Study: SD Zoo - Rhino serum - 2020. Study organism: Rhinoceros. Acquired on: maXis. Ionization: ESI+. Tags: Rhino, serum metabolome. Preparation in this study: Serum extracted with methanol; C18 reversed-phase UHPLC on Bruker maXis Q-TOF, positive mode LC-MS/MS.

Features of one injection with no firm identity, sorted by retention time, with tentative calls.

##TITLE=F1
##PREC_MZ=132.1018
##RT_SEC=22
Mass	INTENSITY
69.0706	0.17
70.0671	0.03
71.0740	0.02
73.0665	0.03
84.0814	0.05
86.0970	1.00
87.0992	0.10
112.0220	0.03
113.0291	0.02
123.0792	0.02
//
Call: [M+H]+ of C6H13NO2; a weak lead is Leucine, CC(C)CC(N)C(=O)O or something close to it. Likely class: Carboxylic acids and derivatives.
Possible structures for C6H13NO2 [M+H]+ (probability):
- 0.61 Leucine, CC(C)CC(N)C(=O)O
- 0.05 Isoleucine, CCC(C)C(N)C(=O)O
- 0.34 not listed
Peaks:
- m/z 69.0706 C5H9+ loss of CH5NO2
- m/z 84.0814 C5H10N+ loss of CH4O2
- m/z 86.0970 C5H12N+ loss of CH2O2

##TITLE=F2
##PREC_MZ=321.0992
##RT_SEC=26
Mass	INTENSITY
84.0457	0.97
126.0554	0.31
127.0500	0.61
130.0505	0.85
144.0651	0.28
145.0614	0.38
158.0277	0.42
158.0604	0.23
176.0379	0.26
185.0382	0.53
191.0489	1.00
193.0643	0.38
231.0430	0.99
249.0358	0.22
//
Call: Fragments with one fitting formula: 130.0505 C5H8NO3+, 84.0457 C4H6NO+. Often a marker: 84.0457 (glutamate or glutamine fragment); isomers are possible. Candidate ion formulas, none certain: C17H13N4O3+ (score 0.21, explains 81%).

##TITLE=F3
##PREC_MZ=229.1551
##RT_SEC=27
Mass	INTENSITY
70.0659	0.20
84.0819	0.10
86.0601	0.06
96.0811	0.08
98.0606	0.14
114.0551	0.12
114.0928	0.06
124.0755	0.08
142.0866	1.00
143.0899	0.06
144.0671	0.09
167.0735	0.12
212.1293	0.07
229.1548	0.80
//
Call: C11H21N2O3+; most likely C11H20N2O3 as [M+H]+. No structure assigned. This scan alone may not settle the call.
Possible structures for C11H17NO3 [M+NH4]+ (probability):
- 0.14 isoproterenol, CC(C)NCC(O)c1ccc(O)c(O)c1
- 0.86 not listed
Peaks:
- m/z 70.0659 C4H8N+ loss of C7H13NO3
- m/z 84.0819 C5H10N+ loss of C6H11NO3
- m/z 86.0601 C4H8NO+ loss of C7H13NO2
- m/z 96.0811 C6H10N+ loss of C5H11NO3
- m/z 98.0606 C5H8NO+ loss of C6H13NO2
- m/z 114.0551 C5H8NO2+ loss of C6H13NO
- m/z 114.0928 C6H12NO+ loss of C5H9NO2
- m/z 124.0755 C7H10NO+ loss of C4H11NO2
- m/z 142.0866 C7H12NO2+ loss of C4H9NO
- m/z 144.0671 C6H10NO3+ loss of C5H11N
- m/z 212.1293 C11H18NO3+ loss of NH3
- m/z 229.1548 C11H21N2O3+ precursor

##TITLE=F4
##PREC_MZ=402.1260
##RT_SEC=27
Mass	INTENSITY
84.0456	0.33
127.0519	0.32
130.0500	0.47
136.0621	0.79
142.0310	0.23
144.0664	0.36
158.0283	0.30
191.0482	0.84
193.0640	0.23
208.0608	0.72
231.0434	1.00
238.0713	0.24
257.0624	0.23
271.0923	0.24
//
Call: Fragments with one fitting formula: 144.0664 C6H10NO3+, 130.0500 C5H8NO3+, 84.0456 C4H6NO+. Often a marker: 84.0456 (glutamate or glutamine fragment); isomers are possible.

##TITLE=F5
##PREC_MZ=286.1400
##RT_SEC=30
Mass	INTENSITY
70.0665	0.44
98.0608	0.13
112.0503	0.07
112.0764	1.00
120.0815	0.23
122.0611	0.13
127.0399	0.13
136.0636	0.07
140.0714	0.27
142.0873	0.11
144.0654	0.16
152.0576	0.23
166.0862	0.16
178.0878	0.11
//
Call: Tentative composition C12H20N3O5+.
Peaks:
- m/z 70.0665 C4H8N+
- m/z 98.0608 C5H8NO+ loss of C7H12N2O4
- m/z 112.0503 C4H6N3O+ loss of C8H14O4
- m/z 112.0764 C6H10NO+ loss of C6H10N2O4
- m/z 120.0815 C8H10N+ loss of C4H10N2O5
- m/z 122.0611 C7H8NO+ loss of C5H12N2O4
- m/z 127.0399 C6H7O3+ loss of C6H13N3O2
- m/z 140.0714 C7H10NO2+ loss of C5H10N2O3
- m/z 142.0873 C7H12NO2+ loss of C5H8N2O3
- m/z 144.0654 C6H10NO3+ loss of C6H10N2O2
- m/z 152.0576 C7H8N2O2+•
- m/z 166.0862 C9H12NO2+ loss of C3H8N2O3
- m/z 178.0878 C10H12NO2+ loss of C2H8N2O3

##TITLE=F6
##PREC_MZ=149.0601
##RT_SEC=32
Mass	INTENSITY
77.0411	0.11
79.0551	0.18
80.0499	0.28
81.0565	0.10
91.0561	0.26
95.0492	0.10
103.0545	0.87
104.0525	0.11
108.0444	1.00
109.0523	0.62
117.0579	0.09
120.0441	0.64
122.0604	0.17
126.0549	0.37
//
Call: The ion is C9H9O2+. Much of the strong signal is not assigned to this ion.

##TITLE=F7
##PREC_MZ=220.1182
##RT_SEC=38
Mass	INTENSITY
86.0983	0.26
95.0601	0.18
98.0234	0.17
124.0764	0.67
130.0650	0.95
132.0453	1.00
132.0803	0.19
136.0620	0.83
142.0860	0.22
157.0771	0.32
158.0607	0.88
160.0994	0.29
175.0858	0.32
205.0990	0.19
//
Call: [M+H]+ of C9H17NO5, probably pantothenic acid, CC(C)(CO)C(O)C(=O)NCCC(=O)O. This scan alone may not settle the call.
Possible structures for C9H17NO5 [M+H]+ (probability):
- 0.76 pantothenic acid, CC(C)(CO)C(O)C(=O)NCCC(=O)O
- 0.03 3-[(3,5-dihydroxy-3-methylpentanoyl)amino]propanoic acid, CC(O)(CCO)CC(=O)NCCC(=O)O
- 0.21 not listed
Peaks:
- m/z 98.0234 C4H4NO2+ loss of C5H14O3
- m/z 124.0764 C7H10NO+ loss of C2H8O4
- m/z 130.0650 C9H8N+ loss of H10O5
- m/z 132.0453 C8H6NO+ loss of CH12O4
- m/z 136.0620 C4H10NO4+ loss of C5H8O
- m/z 142.0860 C7H12NO2+ loss of C2H6O3

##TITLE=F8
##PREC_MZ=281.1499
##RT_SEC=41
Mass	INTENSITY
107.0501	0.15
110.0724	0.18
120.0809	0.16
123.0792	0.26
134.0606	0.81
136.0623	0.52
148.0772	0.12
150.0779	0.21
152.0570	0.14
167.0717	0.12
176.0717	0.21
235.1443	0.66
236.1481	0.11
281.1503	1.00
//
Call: Mass differences fit CH2O2 to 235.1443. Fragments with one fitting formula: 120.0809 C8H10N+, 107.0501 C7H7O+. Often a marker: 120.0809 (phenylalanine immonium); isomers are possible.

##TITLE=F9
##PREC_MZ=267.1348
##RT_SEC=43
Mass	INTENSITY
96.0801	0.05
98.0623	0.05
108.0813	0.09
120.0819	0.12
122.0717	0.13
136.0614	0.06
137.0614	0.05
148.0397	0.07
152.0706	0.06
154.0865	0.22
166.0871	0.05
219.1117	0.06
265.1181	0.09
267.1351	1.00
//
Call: Fragments with one fitting formula: 137.0614 C8H9O2+, 120.0819 C8H10N+, 108.0813 C7H10N+. Often a marker: 120.0819 (phenylalanine immonium); isomers are possible.

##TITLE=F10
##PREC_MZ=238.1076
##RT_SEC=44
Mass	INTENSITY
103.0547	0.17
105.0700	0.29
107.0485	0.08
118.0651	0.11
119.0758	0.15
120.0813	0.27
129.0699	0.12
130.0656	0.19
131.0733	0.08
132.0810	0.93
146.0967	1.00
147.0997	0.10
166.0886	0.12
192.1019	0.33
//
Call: C12H16NO4+; most likely C12H15NO4 as [M+H]+. No structure assigned. This scan alone may not settle the call.
Possible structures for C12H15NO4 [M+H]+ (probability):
- 0.29 1-carboxyethylphenylalanine, CC(NC(Cc1ccccc1)C(=O)O)C(=O)O
- 0.71 not listed
Peaks:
- m/z 103.0547 C8H7+ loss of C4H9NO4
- m/z 105.0700 C8H9+ loss of C4H7NO4
- m/z 107.0485 C7H7O+ loss of C5H9NO3
- m/z 118.0651 C8H8N+ loss of C4H8O4
- m/z 120.0813 C8H10N+ loss of C4H6O4
- m/z 129.0699 C10H9+ loss of C2H7NO4
- m/z 130.0656 C9H8N+ loss of C3H8O4
- m/z 132.0810 C9H10N+ loss of C3H6O4
- m/z 146.0967 C10H12N+ loss of C2H4O4
- m/z 192.1019 C11H14NO2+ loss of CH2O2

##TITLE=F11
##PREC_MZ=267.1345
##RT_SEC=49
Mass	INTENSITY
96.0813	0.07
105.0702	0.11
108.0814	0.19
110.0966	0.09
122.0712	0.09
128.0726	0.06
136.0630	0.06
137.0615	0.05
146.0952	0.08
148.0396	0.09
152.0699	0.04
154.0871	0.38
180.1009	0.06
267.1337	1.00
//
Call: Tentative composition C13H19N2O4+.
Peaks:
- m/z 96.0813 C6H10N+ loss of C7H9NO4
- m/z 105.0702 C8H9+ loss of C5H10N2O4
- m/z 108.0814 C7H10N+ loss of C6H9NO4
- m/z 110.0966 C7H12N+ loss of C6H7NO4
- m/z 136.0630 C7H8N2O+•
- m/z 148.0396 C8H6NO2+ loss of C5H13NO2
- m/z 154.0871 C8H12NO2+ loss of C5H7NO2
- m/z 267.1337 C13H19N2O4+ precursor

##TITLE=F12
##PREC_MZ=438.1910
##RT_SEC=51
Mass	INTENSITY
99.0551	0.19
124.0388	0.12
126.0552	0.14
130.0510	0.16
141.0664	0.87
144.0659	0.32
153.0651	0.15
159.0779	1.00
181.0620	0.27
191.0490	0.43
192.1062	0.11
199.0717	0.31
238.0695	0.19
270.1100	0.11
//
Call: Fragments with one fitting formula: 144.0659 C6H10NO3+, 141.0664 C6H9N2O2+, 130.0510 C5H8NO3+, 99.0551 C4H7N2O+.

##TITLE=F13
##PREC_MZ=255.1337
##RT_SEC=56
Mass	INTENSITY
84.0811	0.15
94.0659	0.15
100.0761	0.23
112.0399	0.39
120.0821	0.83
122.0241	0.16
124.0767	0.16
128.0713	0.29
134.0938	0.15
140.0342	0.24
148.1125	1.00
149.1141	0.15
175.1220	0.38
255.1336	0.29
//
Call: Tentative composition C12H19N2O4+.
Possible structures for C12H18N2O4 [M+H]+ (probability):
- 0.44 pyrraline, NC(CCCCn1c(C=O)ccc1CO)C(=O)O
- 0.56 not listed
Peaks:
- m/z 84.0811 C5H10N+ loss of C7H9NO4
- m/z 94.0659 C6H8N+ loss of C6H11NO4
- m/z 100.0761 C5H10NO+ loss of C7H9NO3
- m/z 112.0399 C5H6NO2+ loss of C7H13NO2
- m/z 120.0821 C8H10N+ loss of C4H9NO4
- m/z 122.0241 C6H4NO2+ loss of C6H15NO2
- m/z 124.0767 C7H10NO+ loss of C5H9NO3
- m/z 128.0713 C6H10NO2+ loss of C6H9NO2
- m/z 140.0342 C6H6NO3+ loss of C6H13NO
- m/z 148.1125 C10H14N+ loss of C2H5NO4
- m/z 255.1336 C12H19N2O4+ precursor

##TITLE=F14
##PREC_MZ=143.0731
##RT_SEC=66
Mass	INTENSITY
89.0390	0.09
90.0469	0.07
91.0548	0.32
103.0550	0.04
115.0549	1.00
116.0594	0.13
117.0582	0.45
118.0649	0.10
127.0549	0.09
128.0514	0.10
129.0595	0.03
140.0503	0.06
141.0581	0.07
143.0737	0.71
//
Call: Fragments with one fitting formula: 127.0549 C10H7+, 115.0549 C9H7+, 89.0390 C7H5+.

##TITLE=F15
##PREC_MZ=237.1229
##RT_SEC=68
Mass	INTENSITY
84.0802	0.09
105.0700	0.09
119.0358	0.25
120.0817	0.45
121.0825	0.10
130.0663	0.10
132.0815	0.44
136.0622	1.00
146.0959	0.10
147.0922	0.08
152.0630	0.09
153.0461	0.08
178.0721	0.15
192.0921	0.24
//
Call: Tentative composition C12H17N2O3+.

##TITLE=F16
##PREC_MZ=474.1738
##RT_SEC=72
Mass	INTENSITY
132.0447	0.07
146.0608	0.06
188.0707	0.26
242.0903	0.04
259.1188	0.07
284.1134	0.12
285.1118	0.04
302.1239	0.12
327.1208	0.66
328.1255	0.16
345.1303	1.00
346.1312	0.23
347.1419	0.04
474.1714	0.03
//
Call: [M+H]+ of C20H23N7O7, probably Folinic acid, Nc1nc(=O)c2c([nH]1)NCC(CNc1ccc(C(=O)NC(CCC(=O)O)C(=O)O)cc1)N2C=O. Likely class: Carboxylic acids and derivatives.
Possible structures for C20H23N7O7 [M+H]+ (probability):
- 0.73 Folinic acid, Nc1nc(=O)c2c([nH]1)NCC(CNc1ccc(C(=O)NC(CCC(=O)O)C(=O)O)cc1)N2C=O
- 0.05 CN1C(=O)c2nc(N)nc(=O)n2CC1CNc1ccc(C(=O)NC(CCC(=O)O)C(=O)O)cc1
- 0.03 10-Formyltetrahydrofolate, Nc1nc2c(c(=O)[nH]1)NC(CN(C=O)c1ccc(C(=O)NC(CCC(=O)O)C(=O)O)cc1)CN2
- 0.19 not listed
Peaks:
- m/z 132.0447 C8H6NO+
- m/z 146.0608 C9H8NO+
- m/z 188.0707 C11H10NO2+
- m/z 242.0903 C8H12N5O4+
- m/z 345.1303 C15H17N6O4+ loss of C5H7NO3
- m/z 474.1714 C20H24N7O7+ precursor

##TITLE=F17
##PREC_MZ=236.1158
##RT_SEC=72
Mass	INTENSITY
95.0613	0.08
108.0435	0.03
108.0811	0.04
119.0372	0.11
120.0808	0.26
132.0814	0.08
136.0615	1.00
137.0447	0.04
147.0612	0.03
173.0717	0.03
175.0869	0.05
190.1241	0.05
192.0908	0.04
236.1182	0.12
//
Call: C10H14N5O2+; most likely C10H13N5O2 as [M+H]+. No structure assigned. Likely class: Imidazopyrimidines.
Possible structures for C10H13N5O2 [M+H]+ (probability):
- 0.09 2',3'-Dideoxyadenosine, Nc1ncnc2c1ncn2C1CCC(CO)O1
- 0.04 2',5'-Dideoxyadenosine, CC1OC(n2cnc3c(N)ncnc32)CC1O
- 0.87 not listed
Peaks:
- m/z 95.0613 C5H7N2+ loss of C5H7N3O2
- m/z 119.0372 C7H5NO+•
- m/z 120.0808 C8H10N+ loss of C2H4N4O2
- m/z 136.0615 C5H6N5+ loss of C5H8O2

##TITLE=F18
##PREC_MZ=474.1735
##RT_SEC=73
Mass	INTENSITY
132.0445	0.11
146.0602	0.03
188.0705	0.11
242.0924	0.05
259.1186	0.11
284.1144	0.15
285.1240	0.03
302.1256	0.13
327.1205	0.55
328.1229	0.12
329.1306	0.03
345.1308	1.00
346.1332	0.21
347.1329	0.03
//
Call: [M+H]+ of C20H23N7O7, probably Folinic acid, Nc1nc(=O)c2c([nH]1)NCC(CNc1ccc(C(=O)NC(CCC(=O)O)C(=O)O)cc1)N2C=O. Likely class: Carboxylic acids and derivatives.
Possible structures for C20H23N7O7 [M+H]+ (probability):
- 0.74 Folinic acid, Nc1nc(=O)c2c([nH]1)NCC(CNc1ccc(C(=O)NC(CCC(=O)O)C(=O)O)cc1)N2C=O
- 0.05 CN1C(=O)c2nc(N)nc(=O)n2CC1CNc1ccc(C(=O)NC(CCC(=O)O)C(=O)O)cc1
- 0.03 10-Formyltetrahydrofolate, Nc1nc2c(c(=O)[nH]1)NC(CN(C=O)c1ccc(C(=O)NC(CCC(=O)O)C(=O)O)cc1)CN2
- 0.18 not listed
Peaks:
- m/z 132.0445 C8H6NO+
- m/z 188.0705 C11H10NO2+
- m/z 345.1308 C15H17N6O4+ loss of C5H7NO3

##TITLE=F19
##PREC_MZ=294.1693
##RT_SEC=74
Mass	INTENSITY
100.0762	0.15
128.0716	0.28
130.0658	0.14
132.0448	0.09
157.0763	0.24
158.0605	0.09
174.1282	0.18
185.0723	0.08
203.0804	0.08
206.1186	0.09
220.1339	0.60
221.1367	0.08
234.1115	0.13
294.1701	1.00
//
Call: Fragments with one fitting formula: 174.1282 C12H16N+, 157.0763 C10H9N2+, 130.0658 C9H8N+, 128.0716 C6H10NO2+. Often a marker: 130.0658 (indole methylene); isomers are possible.

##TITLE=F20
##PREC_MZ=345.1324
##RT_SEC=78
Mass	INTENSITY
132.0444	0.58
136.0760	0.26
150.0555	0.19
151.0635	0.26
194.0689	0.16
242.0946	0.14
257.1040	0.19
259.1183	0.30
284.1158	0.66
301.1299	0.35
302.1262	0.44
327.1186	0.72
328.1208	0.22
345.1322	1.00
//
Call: Mass differences fit HNCO to 302.1262.

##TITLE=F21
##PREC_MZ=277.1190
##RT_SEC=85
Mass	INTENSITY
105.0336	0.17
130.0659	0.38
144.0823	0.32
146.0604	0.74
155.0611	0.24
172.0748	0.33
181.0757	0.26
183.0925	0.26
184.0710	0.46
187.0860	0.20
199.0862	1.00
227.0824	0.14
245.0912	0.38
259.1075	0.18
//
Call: Fragments with one fitting formula: 144.0823 C10H10N+, 130.0659 C9H8N+. Often a marker: 130.0659 (indole methylene); isomers are possible.

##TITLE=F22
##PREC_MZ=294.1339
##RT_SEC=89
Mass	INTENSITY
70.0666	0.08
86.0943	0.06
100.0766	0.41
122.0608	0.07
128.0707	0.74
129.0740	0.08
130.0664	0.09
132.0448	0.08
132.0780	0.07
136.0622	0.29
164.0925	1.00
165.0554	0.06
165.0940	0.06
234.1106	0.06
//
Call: Candidate ion formulas, none certain: C15H20NO5+ (score 0.69, explains 64%). Under C15H20NO5+: main product ions: 165.0554 C9H9O3+, 164.0925 C6H14NO4+, 132.0448 C8H6NO+, 130.0664 C9H8N+, 128.0707 C6H10NO2+, 122.0608 C7H8NO+, 100.0766 C5H10NO+.

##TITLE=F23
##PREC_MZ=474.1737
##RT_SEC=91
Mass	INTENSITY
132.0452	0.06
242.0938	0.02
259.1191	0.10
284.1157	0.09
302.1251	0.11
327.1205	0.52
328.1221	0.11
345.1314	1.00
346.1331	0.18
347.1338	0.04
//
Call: [M+H]+ of C20H23N7O7, probably Folinic acid, Nc1nc(=O)c2c([nH]1)NCC(CNc1ccc(C(=O)NC(CCC(=O)O)C(=O)O)cc1)N2C=O. Likely class: Carboxylic acids and derivatives.
Possible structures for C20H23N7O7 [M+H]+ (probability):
- 0.75 Folinic acid, Nc1nc(=O)c2c([nH]1)NCC(CNc1ccc(C(=O)NC(CCC(=O)O)C(=O)O)cc1)N2C=O
- 0.05 CN1C(=O)c2nc(N)nc(=O)n2CC1CNc1ccc(C(=O)NC(CCC(=O)O)C(=O)O)cc1
- 0.03 10-Formyltetrahydrofolate, Nc1nc2c(c(=O)[nH]1)NC(CN(C=O)c1ccc(C(=O)NC(CCC(=O)O)C(=O)O)cc1)CN2
- 0.17 not listed
Peaks:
- m/z 132.0452 C8H6NO+
- m/z 345.1314 C15H17N6O4+ loss of C5H7NO3

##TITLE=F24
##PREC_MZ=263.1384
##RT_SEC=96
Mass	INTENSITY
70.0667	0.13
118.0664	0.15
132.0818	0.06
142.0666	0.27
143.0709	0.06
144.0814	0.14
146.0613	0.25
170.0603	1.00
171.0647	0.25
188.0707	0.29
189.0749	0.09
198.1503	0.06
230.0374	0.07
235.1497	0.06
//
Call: [M+H]+ of C14H18N2O3; a weak lead is 2-(2-hydroxypropylamino)-3-(1H-indol-3-yl)propanoic acid, CC(O)CNC(Cc1c[nH]c2ccccc12)C(=O)O or something close to it.
Peaks:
- m/z 118.0664 C8H8N+ loss of C6H11NO3
- m/z 132.0818 C9H10N+ loss of C5H9NO3
- m/z 142.0666 C10H8N+ loss of C4H11NO3
- m/z 144.0814 C10H10N+ loss of C4H9NO3
- m/z 146.0613 C9H8NO+ loss of C5H11NO2
- m/z 170.0603 C11H8NO+ loss of C3H11NO2
- m/z 188.0707 C11H10NO2+ loss of C3H9NO

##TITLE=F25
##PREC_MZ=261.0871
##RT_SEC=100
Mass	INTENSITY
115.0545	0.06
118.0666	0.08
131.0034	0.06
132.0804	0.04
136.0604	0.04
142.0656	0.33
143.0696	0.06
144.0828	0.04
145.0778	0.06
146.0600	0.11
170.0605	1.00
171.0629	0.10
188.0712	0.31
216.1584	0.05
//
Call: Tentatively O=C(O)C1Cc2c([nH]c3ccccc23)C(C(=O)O)N1 (C13H12N2O4, [M+H]+).
Possible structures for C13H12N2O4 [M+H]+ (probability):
- 0.57 O=C(O)C1Cc2c([nH]c3ccccc23)C(C(=O)O)N1
- 0.43 not listed
Peaks:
- m/z 115.0545 C9H7+ loss of C4H6N2O4
- m/z 118.0666 C8H8N+ loss of C5H5NO4
- m/z 142.0656 C10H8N+ loss of C3H5NO4
- m/z 146.0600 C9H8NO+ loss of C4H5NO3
- m/z 170.0605 C11H8NO+ loss of C2H5NO3
- m/z 188.0712 C11H10NO2+ loss of C2H3NO2

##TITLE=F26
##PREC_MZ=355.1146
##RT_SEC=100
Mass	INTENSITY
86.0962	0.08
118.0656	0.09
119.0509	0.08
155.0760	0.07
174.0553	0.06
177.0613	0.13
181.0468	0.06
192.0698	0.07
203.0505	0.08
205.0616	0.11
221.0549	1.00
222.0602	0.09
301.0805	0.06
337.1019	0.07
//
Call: C15H19N2O8+; most likely C15H18N2O8 as [M+H]+. No structure assigned.
Peaks:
- m/z 86.0962 C5H12N+
- m/z 118.0656 C8H8N+
- m/z 174.0553 C10H8NO2+ loss of C5H11NO6
- m/z 181.0468 C4H9N2O6+ loss of C11H10O2
- m/z 203.0505 C3H11N2O8+ loss of C12H8
- m/z 205.0616 C10H9N2O3+ loss of C5H10O5

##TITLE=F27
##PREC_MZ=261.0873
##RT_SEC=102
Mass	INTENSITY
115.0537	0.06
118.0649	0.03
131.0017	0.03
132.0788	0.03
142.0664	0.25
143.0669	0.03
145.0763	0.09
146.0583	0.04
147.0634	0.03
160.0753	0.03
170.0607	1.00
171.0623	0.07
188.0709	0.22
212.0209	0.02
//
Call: Tentatively O=C(O)C1Cc2c([nH]c3ccccc23)C(C(=O)O)N1 (C13H12N2O4, [M+H]+).
Possible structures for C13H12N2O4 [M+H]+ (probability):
- 0.58 O=C(O)C1Cc2c([nH]c3ccccc23)C(C(=O)O)N1
- 0.42 not listed
Peaks:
- m/z 115.0537 C9H7+ loss of C4H6N2O4
- m/z 142.0664 C10H8N+ loss of C3H5NO4
- m/z 145.0763 C9H9N2+ loss of C4H4O4
- m/z 170.0607 C11H8NO+ loss of C2H5NO3
- m/z 188.0709 C11H10NO2+ loss of C2H3NO2

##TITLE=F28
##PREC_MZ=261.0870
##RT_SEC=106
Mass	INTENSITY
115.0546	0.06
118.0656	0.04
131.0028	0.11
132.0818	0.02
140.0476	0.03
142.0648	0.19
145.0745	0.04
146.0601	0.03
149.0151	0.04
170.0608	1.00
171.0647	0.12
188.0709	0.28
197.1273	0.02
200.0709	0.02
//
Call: Tentatively O=C(O)C1Cc2c([nH]c3ccccc23)C(C(=O)O)N1 (C13H12N2O4, [M+H]+).
Possible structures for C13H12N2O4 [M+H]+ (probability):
- 0.57 O=C(O)C1Cc2c([nH]c3ccccc23)C(C(=O)O)N1
- 0.43 not listed
Peaks:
- m/z 115.0546 C9H7+ loss of C4H6N2O4
- m/z 118.0656 C8H8N+ loss of C5H5NO4
- m/z 142.0648 C10H8N+ loss of C3H5NO4
- m/z 170.0608 C11H8NO+ loss of C2H5NO3
- m/z 188.0709 C11H10NO2+ loss of C2H3NO2

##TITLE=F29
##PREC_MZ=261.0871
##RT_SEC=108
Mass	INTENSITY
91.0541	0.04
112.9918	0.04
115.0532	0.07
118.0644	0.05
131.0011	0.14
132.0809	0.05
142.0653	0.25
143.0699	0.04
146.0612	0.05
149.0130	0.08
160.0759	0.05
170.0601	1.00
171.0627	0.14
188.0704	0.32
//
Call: Tentatively O=C(O)C1Cc2c([nH]c3ccccc23)C(C(=O)O)N1 (C13H12N2O4, [M+H]+).
Possible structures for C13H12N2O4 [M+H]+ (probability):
- 0.57 O=C(O)C1Cc2c([nH]c3ccccc23)C(C(=O)O)N1
- 0.43 not listed
Peaks:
- m/z 132.0809 C9H10N+ loss of C4H3NO4
- m/z 142.0653 C10H8N+ loss of C3H5NO4
- m/z 146.0612 C9H8NO+ loss of C4H5NO3
- m/z 160.0759 C10H10NO+ loss of C3H3NO3
- m/z 170.0601 C11H8NO+ loss of C2H5NO3
- m/z 188.0704 C11H10NO2+ loss of C2H3NO2
